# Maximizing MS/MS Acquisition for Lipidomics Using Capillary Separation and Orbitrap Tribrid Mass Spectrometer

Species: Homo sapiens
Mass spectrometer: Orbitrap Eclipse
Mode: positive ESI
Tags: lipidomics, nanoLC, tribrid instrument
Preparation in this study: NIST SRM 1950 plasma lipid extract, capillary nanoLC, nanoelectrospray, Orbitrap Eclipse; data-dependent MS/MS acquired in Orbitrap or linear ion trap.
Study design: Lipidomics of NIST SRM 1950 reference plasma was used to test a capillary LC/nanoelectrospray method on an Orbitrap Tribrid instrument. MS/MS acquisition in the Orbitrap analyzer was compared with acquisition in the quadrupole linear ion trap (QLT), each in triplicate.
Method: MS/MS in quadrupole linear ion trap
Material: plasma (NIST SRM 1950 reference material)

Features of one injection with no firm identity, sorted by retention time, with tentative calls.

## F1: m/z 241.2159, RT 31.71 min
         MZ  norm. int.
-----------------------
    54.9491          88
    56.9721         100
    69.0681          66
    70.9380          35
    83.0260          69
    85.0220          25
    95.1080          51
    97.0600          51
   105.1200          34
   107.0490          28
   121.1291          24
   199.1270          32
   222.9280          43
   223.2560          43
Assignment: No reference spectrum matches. No confident formula.

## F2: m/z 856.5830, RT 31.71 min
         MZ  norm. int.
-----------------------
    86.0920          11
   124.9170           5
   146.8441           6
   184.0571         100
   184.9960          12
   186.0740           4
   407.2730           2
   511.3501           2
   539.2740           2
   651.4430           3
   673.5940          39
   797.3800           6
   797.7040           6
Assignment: Tentatively the lipid PC 40:6 (C48H84NO8P, [M+Na]+). This ion alone may not settle the call. Estimated probability 0.61.
Assigned peaks: 186.0740 C6H13NNaO4+; 184.9960 C5H7NaO4P+; 184.0571 C6H11NNaO4+

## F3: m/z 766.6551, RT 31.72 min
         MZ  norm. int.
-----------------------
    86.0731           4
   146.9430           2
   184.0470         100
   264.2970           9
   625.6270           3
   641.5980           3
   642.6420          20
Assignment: Tentative composition C46H88NO7+. This scan alone may not settle the call. Some main peaks are unassigned, so the spectrum may be mixed.

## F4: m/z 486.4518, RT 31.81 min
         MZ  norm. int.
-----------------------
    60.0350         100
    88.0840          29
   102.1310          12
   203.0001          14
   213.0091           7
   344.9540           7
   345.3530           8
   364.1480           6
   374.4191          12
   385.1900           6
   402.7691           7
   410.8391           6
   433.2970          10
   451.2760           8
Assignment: Tentative composition C29H60NO4+. Some main peaks are unassigned, so the spectrum may be mixed.

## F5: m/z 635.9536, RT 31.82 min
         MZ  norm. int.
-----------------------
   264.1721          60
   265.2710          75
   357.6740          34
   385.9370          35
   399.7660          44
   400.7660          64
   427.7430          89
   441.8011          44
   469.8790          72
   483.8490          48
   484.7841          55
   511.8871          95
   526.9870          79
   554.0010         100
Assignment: Likely inorganic or metal-containing ion. Estimated probability 0.65.

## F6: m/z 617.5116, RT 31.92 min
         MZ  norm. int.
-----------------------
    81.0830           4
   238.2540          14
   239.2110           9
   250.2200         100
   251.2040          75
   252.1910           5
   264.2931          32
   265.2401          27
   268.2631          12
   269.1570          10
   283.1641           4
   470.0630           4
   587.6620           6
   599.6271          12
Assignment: Tentative composition C37H70NaO5+. This ion alone may not settle the call. Some main peaks are unassigned, so the spectrum may be mixed.

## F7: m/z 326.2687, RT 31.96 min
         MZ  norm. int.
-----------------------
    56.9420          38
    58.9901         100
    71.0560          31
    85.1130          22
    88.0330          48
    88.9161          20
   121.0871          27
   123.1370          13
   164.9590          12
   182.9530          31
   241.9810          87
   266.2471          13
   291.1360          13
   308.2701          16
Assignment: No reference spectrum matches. No confident formula. Precursor loses C2H4O2 to 266.2471.

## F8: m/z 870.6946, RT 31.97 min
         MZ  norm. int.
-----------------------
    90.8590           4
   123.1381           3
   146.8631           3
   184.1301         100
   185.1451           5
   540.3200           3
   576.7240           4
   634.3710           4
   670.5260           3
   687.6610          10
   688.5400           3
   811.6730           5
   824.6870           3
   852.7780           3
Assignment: Tentative composition C50H97NO8P+. Some main peaks are unassigned, so the spectrum may be mixed.
